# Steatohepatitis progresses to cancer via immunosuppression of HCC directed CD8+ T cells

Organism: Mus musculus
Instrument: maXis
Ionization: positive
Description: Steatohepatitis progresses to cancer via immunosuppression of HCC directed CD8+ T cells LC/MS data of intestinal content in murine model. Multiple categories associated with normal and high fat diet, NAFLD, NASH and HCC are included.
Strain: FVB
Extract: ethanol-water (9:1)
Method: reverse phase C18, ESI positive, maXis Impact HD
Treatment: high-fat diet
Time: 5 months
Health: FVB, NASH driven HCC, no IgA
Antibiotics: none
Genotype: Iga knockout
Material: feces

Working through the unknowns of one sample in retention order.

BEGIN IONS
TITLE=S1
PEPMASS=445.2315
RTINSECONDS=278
131.083 16
133.060 15
133.101 13 C10H13+
239.180 19 C18H23+
285.183 100
286.187 23
399.225 11 C23H36KO3+ (CH2O2 lost)
400.213 17
428.211 19
445.233 90 precursor
END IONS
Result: C24H38KO5+; most likely C24H38O5 as [M+K]+. No structure assigned. This ion alone may not settle the call. Estimated probability 0.74.

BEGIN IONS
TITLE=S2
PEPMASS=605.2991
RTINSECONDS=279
118.087 7 C5H12NO2+
180.100 100
243.113 11 C14H15N2O2+
285.119 9
303.134 16
303.168 62
304.176 6
413.264 5
484.238 5 C26H34N3O6+ (C7H7NO lost)
605.295 13 precursor
END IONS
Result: Tentative composition C33H41N4O7+. This scan alone may not settle the call. Estimated probability 0.70.

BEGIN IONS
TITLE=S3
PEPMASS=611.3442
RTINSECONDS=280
180.101 100 C10H14NO2+
181.103 12
182.080 7 C9H12NO3+
303.167 43
304.173 11
305.185 12 C17H25N2O3+
484.240 12
486.260 6
609.331 13
611.337 16 precursor
END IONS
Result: C33H47N4O7+; most likely C33H46N4O7 as [M+H]+. No structure assigned. Class: Tetrapyrroles and derivatives. Estimated probability 0.81.

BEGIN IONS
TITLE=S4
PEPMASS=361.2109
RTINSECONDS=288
147.115 22 C11H15+
165.091 34 C10H13O2+ (C10H16N2O2 lost)
202.119 70
230.116 100 C14H16NO2+ (C6H13NO2 lost)
245.082 32 C14H13O4+ (C6H16N2 lost)
329.177 24
343.206 28
347.146 26
359.367 31
361.212 58 precursor
END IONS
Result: C20H29N2O4+; most likely C20H28N2O4 as [M+H]+. No structure assigned. Estimated probability 0.87.

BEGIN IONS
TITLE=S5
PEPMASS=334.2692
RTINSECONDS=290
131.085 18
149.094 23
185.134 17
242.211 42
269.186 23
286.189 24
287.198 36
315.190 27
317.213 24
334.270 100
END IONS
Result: Tentative composition C21H36NO2+. This scan alone may not settle the call.

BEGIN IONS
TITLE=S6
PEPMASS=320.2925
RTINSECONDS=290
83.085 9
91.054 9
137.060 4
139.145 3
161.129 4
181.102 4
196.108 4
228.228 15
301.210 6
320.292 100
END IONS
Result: Tentative composition C21H38NO+.

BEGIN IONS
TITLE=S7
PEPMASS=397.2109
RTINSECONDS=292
119.086 3
159.114 3
198.091 4
226.125 3
272.126 100 C16H18NO3+ (C7H11NO lost)
273.130 17
287.237 3
381.315 14
382.318 4
395.198 4
END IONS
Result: C23H29N2O4+; most likely C23H28N2O4 as [M+H]+. No structure assigned. This scan alone may not settle the call. Estimated probability 0.74.

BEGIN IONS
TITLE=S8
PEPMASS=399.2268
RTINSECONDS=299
150.091 11 C9H12NO+
168.103 57 C9H14NO2+
272.131 14
273.135 16
274.140 54 C16H20NO3+ (C7H11NO lost)
293.183 28 C16H25N2O3+ (C7H6O lost)
381.311 10
397.213 9
397.249 8
399.226 100 precursor
END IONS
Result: C23H31N2O4+; most likely C23H30N2O4 as [M+H]+. No structure assigned. Estimated probability 0.87.
